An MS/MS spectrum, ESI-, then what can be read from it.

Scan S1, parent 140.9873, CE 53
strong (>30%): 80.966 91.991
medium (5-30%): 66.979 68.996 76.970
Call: Likely inorganic or metal-containing ion. Retention 10.5 min.

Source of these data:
MS platform: Thermo Q Exactive Orbitrap
Study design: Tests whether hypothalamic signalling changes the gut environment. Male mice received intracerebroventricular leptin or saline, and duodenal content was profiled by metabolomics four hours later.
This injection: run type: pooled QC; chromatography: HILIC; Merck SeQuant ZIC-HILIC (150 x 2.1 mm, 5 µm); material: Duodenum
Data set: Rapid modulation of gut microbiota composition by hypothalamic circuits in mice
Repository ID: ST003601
